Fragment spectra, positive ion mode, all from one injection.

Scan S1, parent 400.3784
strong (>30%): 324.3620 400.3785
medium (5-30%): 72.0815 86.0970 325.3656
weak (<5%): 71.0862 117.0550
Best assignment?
Ion C24H50NO3+, likely [M+H]+ of C24H49NO3; structure open. Retention time: 6.1 min.

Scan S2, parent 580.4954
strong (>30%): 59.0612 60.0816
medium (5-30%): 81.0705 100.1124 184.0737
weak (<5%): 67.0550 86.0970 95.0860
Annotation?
By mass alone: 100.1124 C6H14N+, 81.0705 C6H9+. Retention time: 6.5 min.

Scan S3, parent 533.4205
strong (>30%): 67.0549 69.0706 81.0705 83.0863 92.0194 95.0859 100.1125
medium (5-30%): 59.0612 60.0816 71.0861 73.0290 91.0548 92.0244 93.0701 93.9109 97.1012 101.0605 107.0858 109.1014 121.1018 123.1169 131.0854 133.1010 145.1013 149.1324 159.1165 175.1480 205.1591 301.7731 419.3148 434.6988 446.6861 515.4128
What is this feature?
Best ion formula, uncertain: C33H57O5+. Retention time: 6.6 min.
Peak formulas, by exact mass: 67.0549 = C5H7+ | 69.0706 = C5H9+ | 71.0861 = C5H11+ | 73.0290 = C3H5O2+ | 81.0705 = C6H9+ | 83.0863 = C6H11+ | 91.0548 = C7H7+ | 93.0701 = C7H9+ | 95.0859 = C7H11+ | 97.1012 = C7H13+ | 101.0605 = C5H9O2+ | 107.0858 = C8H11+ | 109.1014 = C8H13+ | 121.1018 = C9H13+ | 123.1169 = C9H15+ | 131.0854 = C10H11+ | 133.1010 = C10H13+ | 145.1013 = C11H13+ | 149.1324 = C11H17+ | 159.1165 = C12H15+ | 175.1480 = C13H19+ | 205.1591 = C14H21O+ | 515.4128 = C33H55O4+ (loss of H2O)

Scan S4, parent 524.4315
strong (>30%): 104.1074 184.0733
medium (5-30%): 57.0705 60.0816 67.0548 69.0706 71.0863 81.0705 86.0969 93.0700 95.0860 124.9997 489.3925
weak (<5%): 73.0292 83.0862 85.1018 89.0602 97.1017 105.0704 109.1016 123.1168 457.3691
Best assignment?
By mass alone: 104.1074 C5H14NO+, 95.0860 C7H11+, 93.0700 C7H9+, 86.0969 C5H12N+, 81.0705 C6H9+, 71.0863 C5H11+, 69.0706 C5H9+, 67.0548 C5H7+, 57.0705 C4H9+. Often a marker: 104.1074 (choline); isomers are possible. Retention time: 6.6 min.

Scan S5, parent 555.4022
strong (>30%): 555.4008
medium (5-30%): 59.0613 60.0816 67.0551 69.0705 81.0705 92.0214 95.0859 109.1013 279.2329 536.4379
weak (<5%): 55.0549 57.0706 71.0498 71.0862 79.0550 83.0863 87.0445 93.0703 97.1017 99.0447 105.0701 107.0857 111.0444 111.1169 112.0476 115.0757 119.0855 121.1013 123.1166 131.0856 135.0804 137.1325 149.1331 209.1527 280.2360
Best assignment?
Ion C33H56NaO5+, likely [M+Na]+ of C33H56O5; structure open. This ion alone may not settle the call. Retention time: 6.7 min.
Peak formulas, by exact mass: 55.0549 = C4H7+ | 57.0706 = C4H9+ | 67.0551 = C5H7+ | 69.0705 = C5H9+ | 71.0498 = C4H7O+ | 71.0862 = C5H11+ | 79.0550 = C6H7+ | 81.0705 = C6H9+ | 83.0863 = C6H11+ | 87.0445 = C4H7O2+ | 93.0703 = C7H9+ | 95.0859 = C7H11+ | 97.1017 = C7H13+ | 99.0447 = C5H7O2+ | 105.0701 = C8H9+ | 107.0857 = C8H11+ | 109.1013 = C8H13+ | 111.0444 = C6H7O2+ | 111.1169 = C8H15+ | 115.0757 = C6H11O2+ | 119.0855 = C9H11+ | 121.1013 = C9H13+ | 123.1166 = C9H15+ | 131.0856 = C10H11+ | 135.0804 = C9H11O+ | 137.1325 = C10H17+ | 149.1331 = C11H17+ | 209.1527 = C11H22NaO2+ | 279.2329 = C18H31O2+ | 555.4008 = precursor

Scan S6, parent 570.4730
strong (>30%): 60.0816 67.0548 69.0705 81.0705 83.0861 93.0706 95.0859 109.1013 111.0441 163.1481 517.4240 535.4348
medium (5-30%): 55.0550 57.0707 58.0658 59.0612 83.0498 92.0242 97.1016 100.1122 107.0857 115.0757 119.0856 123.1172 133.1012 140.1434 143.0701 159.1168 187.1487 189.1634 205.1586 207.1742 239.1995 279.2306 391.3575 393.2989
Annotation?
By mass alone: 140.1434 C9H18N+, 133.1012 C10H13+, 123.1172 C9H15+, 119.0856 C9H11+, 115.0757 C6H11O2+, 111.0441 C6H7O2+, 109.1013 C8H13+, 107.0857 C8H11+, 100.1122 C6H14N+, 97.1016 C7H13+, 95.0859 C7H11+, 93.0706 C7H9+, 92.0242 C4H2N3+, 83.0861 C6H11+, 83.0498 C5H7O+, 81.0705 C6H9+, 69.0705 C5H9+, 67.0548 C5H7+, 58.0658 C3H8N+. Retention time: 6.7 min.

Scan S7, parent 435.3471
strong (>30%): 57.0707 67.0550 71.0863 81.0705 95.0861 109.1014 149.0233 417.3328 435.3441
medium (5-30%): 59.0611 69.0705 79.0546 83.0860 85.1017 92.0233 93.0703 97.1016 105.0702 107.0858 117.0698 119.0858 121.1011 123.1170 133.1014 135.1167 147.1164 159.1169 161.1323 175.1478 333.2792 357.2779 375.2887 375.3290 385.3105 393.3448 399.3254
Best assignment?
By mass alone: 159.1169 C12H15+, 133.1014 C10H13+, 123.1170 C9H15+, 121.1011 C9H13+, 119.0858 C9H11+, 117.0698 C9H9+, 109.1014 C8H13+, 107.0858 C8H11+, 105.0702 C8H9+, 97.1016 C7H13+, 95.0861 C7H11+, 93.0703 C7H9+, 85.1017 C6H13+, 83.0860 C6H11+, 81.0705 C6H9+, 79.0546 C6H7+, 71.0863 C5H11+, 69.0705 C5H9+, 67.0550 C5H7+, 59.0611 C2H7N2+. Retention time: 6.8 min.

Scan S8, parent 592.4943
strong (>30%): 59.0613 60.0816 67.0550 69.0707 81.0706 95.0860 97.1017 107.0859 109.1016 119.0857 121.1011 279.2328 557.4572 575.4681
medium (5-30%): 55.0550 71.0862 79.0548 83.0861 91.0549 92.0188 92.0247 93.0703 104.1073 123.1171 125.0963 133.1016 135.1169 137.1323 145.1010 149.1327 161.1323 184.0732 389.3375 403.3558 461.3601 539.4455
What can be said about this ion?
Best ion formula, uncertain: C36H66NO5+. Retention time: 7.2 min.
Peak formulas, by exact mass: 55.0550 = C4H7+ | 67.0550 = C5H7+ | 69.0707 = C5H9+ | 71.0862 = C5H11+ | 79.0548 = C6H7+ | 81.0706 = C6H9+ | 83.0861 = C6H11+ | 91.0549 = C7H7+ | 93.0703 = C7H9+ | 95.0860 = C7H11+ | 97.1017 = C7H13+ | 107.0859 = C8H11+ | 109.1016 = C8H13+ | 119.0857 = C9H11+ | 121.1011 = C9H13+ | 123.1171 = C9H15+ | 125.0963 = C8H13O+ | 133.1016 = C10H13+ | 135.1169 = C10H15+ | 137.1323 = C10H17+ | 145.1010 = C11H13+ | 149.1327 = C11H17+ | 161.1323 = C12H17+ | 184.0732 = C9H12O4+• | 279.2328 = C18H31O2+ | 557.4572 = C36H61O4+ (loss of H2O + NH3) | 575.4681 = C36H63O5+ (loss of NH3)

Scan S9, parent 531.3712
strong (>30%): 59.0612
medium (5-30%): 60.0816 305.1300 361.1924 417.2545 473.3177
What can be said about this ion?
Best ion formula, uncertain: C31H52N2O3P+. This ion alone may not settle the call. Retention time: 7.5 min.
Peak formulas, by exact mass: 59.0612 = C2H7N2+ | 60.0816 = C3H10N+

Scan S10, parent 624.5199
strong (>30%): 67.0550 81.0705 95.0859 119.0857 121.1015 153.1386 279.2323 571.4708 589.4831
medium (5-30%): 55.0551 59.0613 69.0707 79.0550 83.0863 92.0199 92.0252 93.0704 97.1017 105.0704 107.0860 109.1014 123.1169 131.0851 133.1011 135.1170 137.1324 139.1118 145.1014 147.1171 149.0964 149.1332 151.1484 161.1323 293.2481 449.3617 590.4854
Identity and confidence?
Ion C37H70NO6+, likely [M+NH4]+ of C37H66O6; structure open. Retention time: 7.5 min.
Peak formulas, by exact mass: 55.0551 = C4H7+ | 67.0550 = C5H7+ | 69.0707 = C5H9+ | 79.0550 = C6H7+ | 81.0705 = C6H9+ | 83.0863 = C6H11+ | 93.0704 = C7H9+ | 95.0859 = C7H11+ | 97.1017 = C7H13+ | 105.0704 = C8H9+ | 107.0860 = C8H11+ | 109.1014 = C8H13+ | 119.0857 = C9H11+ | 121.1015 = C9H13+ | 123.1169 = C9H15+ | 131.0851 = C10H11+ | 133.1011 = C10H13+ | 135.1170 = C10H15+ | 137.1324 = C10H17+ | 139.1118 = C9H15O+ | 145.1014 = C11H13+ | 147.1171 = C11H15+ | 149.0964 = C10H13O+ | 149.1332 = C11H17+ | 151.1484 = C11H19+ | 161.1323 = C12H17+ | 279.2323 = C18H31O2+ | 293.2481 = C19H33O2+ | 589.4831 = C37H65O5+ (loss of H2O + NH3)
Possible structures for C37H66O6 [M+NH4]+ (probability): Membranacin, CCCCCCCCCCC(O)C1CCC(C2CCC(C(O)CCCCCCCCCCCCC3=CC(C)OC3=O)O2)O1 (5%) | muricin I, CCCCCC=CCCC(O)C(O)CCCCC(O)C1CCC(CCCCCCCCCCCCC2=CC(C)OC2=O)O1 (4%) | something else (91%)

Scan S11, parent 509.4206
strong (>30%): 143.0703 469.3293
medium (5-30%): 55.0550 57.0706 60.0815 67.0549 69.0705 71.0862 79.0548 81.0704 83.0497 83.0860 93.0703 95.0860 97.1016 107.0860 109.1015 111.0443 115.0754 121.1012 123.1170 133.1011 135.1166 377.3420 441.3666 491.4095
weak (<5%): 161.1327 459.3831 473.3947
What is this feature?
Best ion formula, uncertain: C31H57O5+. This ion alone may not settle the call. Retention time: 8.2 min.
Peak formulas, by exact mass: 55.0550 = C4H7+ | 57.0706 = C4H9+ | 67.0549 = C5H7+ | 69.0705 = C5H9+ | 71.0862 = C5H11+ | 79.0548 = C6H7+ | 81.0704 = C6H9+ | 83.0497 = C5H7O+ | 83.0860 = C6H11+ | 93.0703 = C7H9+ | 95.0860 = C7H11+ | 97.1016 = C7H13+ | 107.0860 = C8H11+ | 109.1015 = C8H13+ | 111.0443 = C6H7O2+ | 115.0754 = C6H11O2+ | 121.1012 = C9H13+ | 123.1170 = C9H15+ | 133.1011 = C10H13+ | 135.1166 = C10H15+ | 143.0703 = C7H11O3+ | 161.1327 = C12H17+ | 377.3420 = C25H45O2+ | 491.4095 = C31H55O4+ (loss of H2O)

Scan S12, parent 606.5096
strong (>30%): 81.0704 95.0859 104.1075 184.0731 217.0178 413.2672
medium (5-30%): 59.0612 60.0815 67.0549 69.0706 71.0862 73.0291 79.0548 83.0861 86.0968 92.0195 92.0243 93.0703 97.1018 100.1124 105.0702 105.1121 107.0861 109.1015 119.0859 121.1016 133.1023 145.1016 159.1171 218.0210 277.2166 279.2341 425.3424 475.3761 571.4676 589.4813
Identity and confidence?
By mass alone: 159.1171 C12H15+, 145.1016 C11H13+, 121.1016 C9H13+, 119.0859 C9H11+, 109.1015 C8H13+, 107.0861 C8H11+, 105.0702 C8H9+, 104.1075 C5H14NO+, 100.1124 C6H14N+, 97.1018 C7H13+, 95.0859 C7H11+, 93.0703 C7H9+, 92.0243 C4H2N3+, 86.0968 C5H12N+, 83.0861 C6H11+, 81.0704 C6H9+, 79.0548 C6H7+, 73.0291 C3H5O2+, 71.0862 C5H11+, 69.0706 C5H9+, 67.0549 C5H7+. Often a marker: 104.1075 (choline); isomers are possible. Retention time: 8.3 min.

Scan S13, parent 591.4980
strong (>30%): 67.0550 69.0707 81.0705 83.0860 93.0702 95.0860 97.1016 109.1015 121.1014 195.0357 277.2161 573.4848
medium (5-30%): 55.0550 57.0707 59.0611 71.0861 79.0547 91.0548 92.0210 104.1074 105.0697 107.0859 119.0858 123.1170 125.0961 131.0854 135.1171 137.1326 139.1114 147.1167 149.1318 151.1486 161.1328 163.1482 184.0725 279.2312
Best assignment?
Best ion formula, uncertain: C37H67O5+. This ion alone may not settle the call. Retention time: 9.1 min.
Peak formulas, by exact mass: 55.0550 = C4H7+ | 57.0707 = C4H9+ | 67.0550 = C5H7+ | 69.0707 = C5H9+ | 71.0861 = C5H11+ | 79.0547 = C6H7+ | 81.0705 = C6H9+ | 83.0860 = C6H11+ | 91.0548 = C7H7+ | 93.0702 = C7H9+ | 95.0860 = C7H11+ | 97.1016 = C7H13+ | 105.0697 = C8H9+ | 107.0859 = C8H11+ | 109.1015 = C8H13+ | 119.0858 = C9H11+ | 121.1014 = C9H13+ | 123.1170 = C9H15+ | 125.0961 = C8H13O+ | 131.0854 = C10H11+ | 135.1171 = C10H15+ | 137.1326 = C10H17+ | 139.1114 = C9H15O+ | 147.1167 = C11H15+ | 151.1486 = C11H19+ | 161.1328 = C12H17+ | 163.1482 = C12H19+

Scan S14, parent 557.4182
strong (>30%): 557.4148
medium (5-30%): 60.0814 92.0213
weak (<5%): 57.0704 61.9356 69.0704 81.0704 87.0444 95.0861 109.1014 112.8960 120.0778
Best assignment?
By mass alone: 109.1014 C8H13+, 95.0861 C7H11+, 87.0444 C4H7O2+, 81.0704 C6H9+, 69.0704 C5H9+, 60.0814 C3H10N+, 57.0704 C4H9+. Retention time: 9.1 min.

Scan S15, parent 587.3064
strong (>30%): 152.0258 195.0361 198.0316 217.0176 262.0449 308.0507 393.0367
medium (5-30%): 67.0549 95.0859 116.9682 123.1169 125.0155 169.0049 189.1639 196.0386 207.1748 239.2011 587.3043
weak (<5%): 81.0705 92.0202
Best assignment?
By mass alone: 123.1169 C9H15+, 95.0859 C7H11+, 67.0549 C5H7+. Retention time: 9.5 min.

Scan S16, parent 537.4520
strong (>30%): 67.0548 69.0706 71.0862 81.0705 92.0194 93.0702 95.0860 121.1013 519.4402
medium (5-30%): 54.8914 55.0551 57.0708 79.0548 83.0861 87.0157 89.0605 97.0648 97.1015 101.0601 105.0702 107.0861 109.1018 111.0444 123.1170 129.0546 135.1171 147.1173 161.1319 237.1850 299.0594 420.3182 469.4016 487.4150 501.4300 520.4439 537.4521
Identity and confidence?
Best ion formula, uncertain: C33H61O5+. Retention time: 9.5 min.
Peak formulas, by exact mass: 55.0551 = C4H7+ | 57.0708 = C4H9+ | 67.0548 = C5H7+ | 69.0706 = C5H9+ | 71.0862 = C5H11+ | 79.0548 = C6H7+ | 81.0705 = C6H9+ | 83.0861 = C6H11+ | 93.0702 = C7H9+ | 95.0860 = C7H11+ | 97.0648 = C6H9O+ | 97.1015 = C7H13+ | 101.0601 = C5H9O2+ | 105.0702 = C8H9+ | 107.0861 = C8H11+ | 109.1018 = C8H13+ | 111.0444 = C6H7O2+ | 121.1013 = C9H13+ | 123.1170 = C9H15+ | 129.0546 = C6H9O3+ | 135.1171 = C10H15+ | 147.1173 = C11H15+ | 237.1850 = C15H25O2+ | 487.4150 = C32H55O3+ (loss of CH6O2) | 537.4521 = precursor

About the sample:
Sample origin: Homo sapiens
Instrument: Q-Exactive MS
Study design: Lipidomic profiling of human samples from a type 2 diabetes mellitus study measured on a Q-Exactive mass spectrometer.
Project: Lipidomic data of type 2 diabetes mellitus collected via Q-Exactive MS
Keywords: metabolomics
